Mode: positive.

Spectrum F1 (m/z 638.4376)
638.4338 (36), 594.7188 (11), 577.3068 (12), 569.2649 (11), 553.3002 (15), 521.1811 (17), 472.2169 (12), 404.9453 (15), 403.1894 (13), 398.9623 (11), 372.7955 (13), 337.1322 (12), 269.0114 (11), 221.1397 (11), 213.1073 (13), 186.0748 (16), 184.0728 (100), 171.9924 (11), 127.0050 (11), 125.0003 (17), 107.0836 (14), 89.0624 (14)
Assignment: Best ion formula, uncertain: C32H65NO9P+. This scan alone may not settle the call. Eluted at 518 s.

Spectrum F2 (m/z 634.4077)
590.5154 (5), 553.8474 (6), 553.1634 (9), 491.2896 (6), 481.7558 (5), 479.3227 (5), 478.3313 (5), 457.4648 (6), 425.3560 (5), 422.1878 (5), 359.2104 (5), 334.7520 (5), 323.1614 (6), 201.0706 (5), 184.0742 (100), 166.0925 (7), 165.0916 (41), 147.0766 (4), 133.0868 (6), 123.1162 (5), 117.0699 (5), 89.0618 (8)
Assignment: Best ion formula, uncertain: C32H61NO9P+. (p = 0.58). Eluted at 529 s.
Annotated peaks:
m/z 478.3313 C24H49NO6P+ (C8H12O3 lost)
m/z 457.4648 C29H61O3+ (C3NO6P lost)
m/z 323.1614 C14H28O6P+
m/z 201.0706 C16H9+
m/z 184.0742 C5H15NO4P+
m/z 165.0916 C10H13O2+
m/z 117.0699 C9H9+

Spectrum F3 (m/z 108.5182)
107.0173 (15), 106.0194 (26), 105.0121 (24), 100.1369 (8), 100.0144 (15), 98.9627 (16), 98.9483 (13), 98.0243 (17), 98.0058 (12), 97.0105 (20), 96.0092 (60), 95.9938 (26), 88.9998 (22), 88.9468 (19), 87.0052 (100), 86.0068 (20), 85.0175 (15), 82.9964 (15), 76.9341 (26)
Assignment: Formula: undetermined. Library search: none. Eluted at 543 s.

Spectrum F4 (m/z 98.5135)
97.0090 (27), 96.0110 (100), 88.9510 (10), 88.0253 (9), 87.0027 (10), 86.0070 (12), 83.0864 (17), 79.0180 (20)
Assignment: Formula: undetermined. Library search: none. Eluted at 284 s.

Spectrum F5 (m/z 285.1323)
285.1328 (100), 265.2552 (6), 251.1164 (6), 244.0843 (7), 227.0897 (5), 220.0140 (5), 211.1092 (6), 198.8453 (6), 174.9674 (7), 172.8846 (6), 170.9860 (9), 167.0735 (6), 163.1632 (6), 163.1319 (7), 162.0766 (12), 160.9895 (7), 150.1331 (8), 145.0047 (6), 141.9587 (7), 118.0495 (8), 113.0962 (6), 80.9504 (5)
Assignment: Best ion formula, uncertain: C14H21O6+. This scan alone may not settle the call. Eluted at 212 s.

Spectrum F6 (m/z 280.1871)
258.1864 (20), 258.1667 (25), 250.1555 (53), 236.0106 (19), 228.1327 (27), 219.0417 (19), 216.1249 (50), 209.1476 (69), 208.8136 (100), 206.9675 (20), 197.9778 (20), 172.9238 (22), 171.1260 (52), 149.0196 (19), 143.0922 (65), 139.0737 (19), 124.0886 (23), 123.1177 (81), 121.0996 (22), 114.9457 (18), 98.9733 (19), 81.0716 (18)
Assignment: Formula: undetermined. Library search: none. Eluted at 187 s.

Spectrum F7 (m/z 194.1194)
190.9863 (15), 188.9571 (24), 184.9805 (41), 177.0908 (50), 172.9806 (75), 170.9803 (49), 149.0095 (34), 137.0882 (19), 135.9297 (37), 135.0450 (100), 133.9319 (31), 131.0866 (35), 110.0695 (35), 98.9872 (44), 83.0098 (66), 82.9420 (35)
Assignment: Precursor loses C3H9N to 135.0450. Small ions: 131.0866 C10H11+. Formula: undetermined. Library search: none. Eluted at 422 s.

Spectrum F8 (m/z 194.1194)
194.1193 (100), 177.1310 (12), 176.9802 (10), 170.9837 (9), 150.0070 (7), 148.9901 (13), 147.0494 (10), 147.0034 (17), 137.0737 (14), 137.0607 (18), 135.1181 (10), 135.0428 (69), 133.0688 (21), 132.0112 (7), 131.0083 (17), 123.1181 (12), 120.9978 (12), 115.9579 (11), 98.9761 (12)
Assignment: The ion is C11H16NO2+. This scan alone may not settle the call. Eluted at 270 s.

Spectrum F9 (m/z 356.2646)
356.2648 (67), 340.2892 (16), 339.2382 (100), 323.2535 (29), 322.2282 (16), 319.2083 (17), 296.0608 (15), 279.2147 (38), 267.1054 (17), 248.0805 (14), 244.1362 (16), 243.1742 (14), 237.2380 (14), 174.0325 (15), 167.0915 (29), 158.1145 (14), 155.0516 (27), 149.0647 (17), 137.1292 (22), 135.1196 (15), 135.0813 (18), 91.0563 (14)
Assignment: Best ion formula, uncertain: C20H38NO2S+. This scan alone may not settle the call. Eluted at 429 s.

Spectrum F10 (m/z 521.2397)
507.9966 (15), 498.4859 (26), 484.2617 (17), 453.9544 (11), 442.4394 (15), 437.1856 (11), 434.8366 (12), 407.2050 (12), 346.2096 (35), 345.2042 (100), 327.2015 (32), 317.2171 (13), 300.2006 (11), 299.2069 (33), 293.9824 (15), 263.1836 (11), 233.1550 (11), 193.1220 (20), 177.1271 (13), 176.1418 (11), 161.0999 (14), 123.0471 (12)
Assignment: The ion is C27H37O10+. This scan alone may not settle the call. Eluted at 413 s.

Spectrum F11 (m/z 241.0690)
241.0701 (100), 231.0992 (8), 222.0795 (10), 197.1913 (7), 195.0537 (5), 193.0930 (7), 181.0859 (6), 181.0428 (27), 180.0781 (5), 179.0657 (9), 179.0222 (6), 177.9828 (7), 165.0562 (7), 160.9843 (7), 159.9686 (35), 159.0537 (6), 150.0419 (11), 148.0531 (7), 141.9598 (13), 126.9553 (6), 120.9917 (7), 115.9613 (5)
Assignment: Best ion formula, uncertain: C9H14NaO6+. This scan alone may not settle the call. Eluted at 205 s.

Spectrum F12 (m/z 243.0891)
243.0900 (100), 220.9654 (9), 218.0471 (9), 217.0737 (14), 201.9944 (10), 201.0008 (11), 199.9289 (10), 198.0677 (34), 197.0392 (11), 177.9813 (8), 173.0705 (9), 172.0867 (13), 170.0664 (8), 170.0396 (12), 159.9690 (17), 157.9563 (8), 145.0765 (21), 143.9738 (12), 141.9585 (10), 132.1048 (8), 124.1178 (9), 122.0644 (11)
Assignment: [M+H]+ of C12H10N4O2; best candidate, uncertain: lumichrome, Cc1cc2nc3[nH]c(=O)[nH]c(=O)c3nc2cc1C. Eluted at 216 s.

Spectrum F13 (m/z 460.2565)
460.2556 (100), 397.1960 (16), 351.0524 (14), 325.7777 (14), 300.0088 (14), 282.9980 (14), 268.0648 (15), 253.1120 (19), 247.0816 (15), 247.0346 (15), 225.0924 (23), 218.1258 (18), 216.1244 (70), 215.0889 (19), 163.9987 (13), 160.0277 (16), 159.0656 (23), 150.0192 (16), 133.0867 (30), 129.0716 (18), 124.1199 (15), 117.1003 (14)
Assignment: Formula: undetermined. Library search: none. Eluted at 181 s.

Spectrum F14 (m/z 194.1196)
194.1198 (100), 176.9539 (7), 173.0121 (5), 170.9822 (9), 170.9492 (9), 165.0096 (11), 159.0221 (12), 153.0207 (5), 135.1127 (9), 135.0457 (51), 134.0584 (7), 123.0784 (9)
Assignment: Precursor loses C3H9N to 135.0457. Formula: undetermined. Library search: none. Eluted at 399 s.

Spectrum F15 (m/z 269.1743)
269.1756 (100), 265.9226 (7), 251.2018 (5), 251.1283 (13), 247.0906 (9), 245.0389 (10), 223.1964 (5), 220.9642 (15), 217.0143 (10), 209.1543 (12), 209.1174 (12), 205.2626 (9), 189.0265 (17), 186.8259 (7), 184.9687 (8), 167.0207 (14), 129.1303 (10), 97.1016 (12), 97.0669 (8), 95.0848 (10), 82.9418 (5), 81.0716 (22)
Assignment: Precursor loses C2H4O2 to 209.1543. Small ions: 97.1016 C7H13+. Formula: undetermined. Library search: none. Eluted at 393 s.

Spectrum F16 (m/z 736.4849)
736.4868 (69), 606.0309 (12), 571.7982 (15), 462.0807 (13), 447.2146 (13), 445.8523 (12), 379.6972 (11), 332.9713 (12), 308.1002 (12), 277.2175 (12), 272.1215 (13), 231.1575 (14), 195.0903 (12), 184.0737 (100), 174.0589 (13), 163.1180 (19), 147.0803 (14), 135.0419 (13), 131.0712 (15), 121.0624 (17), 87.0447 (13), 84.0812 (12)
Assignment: Small ions: 131.0712 C6H11O3+, 87.0447 C4H7O2+, 84.0812 C5H10N+. Formula: undetermined. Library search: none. Eluted at 526 s.

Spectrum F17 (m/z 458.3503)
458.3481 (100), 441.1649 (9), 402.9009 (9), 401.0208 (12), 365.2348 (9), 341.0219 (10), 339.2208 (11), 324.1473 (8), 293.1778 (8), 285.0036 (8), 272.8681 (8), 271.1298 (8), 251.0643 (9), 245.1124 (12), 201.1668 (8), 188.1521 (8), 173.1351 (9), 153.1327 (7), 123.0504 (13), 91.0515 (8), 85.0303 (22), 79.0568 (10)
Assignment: Best ion formula, uncertain: C25H48NO6+. This scan alone may not settle the call. Eluted at 398 s.

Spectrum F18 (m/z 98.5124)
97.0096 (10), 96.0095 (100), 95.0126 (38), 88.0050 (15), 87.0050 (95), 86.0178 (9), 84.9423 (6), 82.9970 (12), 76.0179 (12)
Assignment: Formula: undetermined. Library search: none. Eluted at 165 s.

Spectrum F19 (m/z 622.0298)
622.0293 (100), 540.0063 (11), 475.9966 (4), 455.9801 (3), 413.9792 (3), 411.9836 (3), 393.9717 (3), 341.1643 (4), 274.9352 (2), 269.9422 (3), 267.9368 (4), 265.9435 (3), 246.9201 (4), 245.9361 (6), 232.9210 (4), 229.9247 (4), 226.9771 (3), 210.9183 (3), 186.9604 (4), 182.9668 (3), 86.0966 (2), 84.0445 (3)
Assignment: Small ions: 86.0966 C5H12N+, 84.0445 C4H6NO+. Formula: undetermined. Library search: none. Eluted at 155 s.

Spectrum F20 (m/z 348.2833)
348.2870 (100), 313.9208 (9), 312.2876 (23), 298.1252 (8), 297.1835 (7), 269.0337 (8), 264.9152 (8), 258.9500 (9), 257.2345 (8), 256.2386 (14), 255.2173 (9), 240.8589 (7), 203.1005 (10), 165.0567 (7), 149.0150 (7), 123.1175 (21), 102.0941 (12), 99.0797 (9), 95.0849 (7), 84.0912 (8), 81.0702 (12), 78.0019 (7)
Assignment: Small ions: 123.1175 C9H15+, 81.0702 C6H9+. Formula: undetermined. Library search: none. Eluted at 437 s.

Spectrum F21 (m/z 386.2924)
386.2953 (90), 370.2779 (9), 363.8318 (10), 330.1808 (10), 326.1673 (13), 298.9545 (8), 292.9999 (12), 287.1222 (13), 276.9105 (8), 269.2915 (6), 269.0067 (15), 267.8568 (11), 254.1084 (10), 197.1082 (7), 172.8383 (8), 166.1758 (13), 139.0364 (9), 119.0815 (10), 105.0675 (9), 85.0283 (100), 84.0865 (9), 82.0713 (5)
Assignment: Small ions: 119.0815 C4H11N2O2+, 85.0283 C4H5O2+. Formula: undetermined. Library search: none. Eluted at 363 s.

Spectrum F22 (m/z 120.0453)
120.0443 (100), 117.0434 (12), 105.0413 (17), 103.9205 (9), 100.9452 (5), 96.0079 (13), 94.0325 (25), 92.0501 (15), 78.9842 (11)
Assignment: Precursor loses CO to 92.0501. Small ions: 92.0501 C6H6N+. Formula: undetermined. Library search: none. Eluted at 150 s.

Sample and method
Organism: Homo sapiens
Instrument: maXis 4G
Study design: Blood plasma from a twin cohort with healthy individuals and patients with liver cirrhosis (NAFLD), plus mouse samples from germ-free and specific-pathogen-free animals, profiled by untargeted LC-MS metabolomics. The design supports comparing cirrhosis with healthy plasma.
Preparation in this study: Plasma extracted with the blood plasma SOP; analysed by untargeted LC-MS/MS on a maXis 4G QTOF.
Material: blood plasma
Clinical group: healthy
Data set: Nobel twin study blood plasma
Tags: blood, serum, twins, NAFLD, Cirrhosis
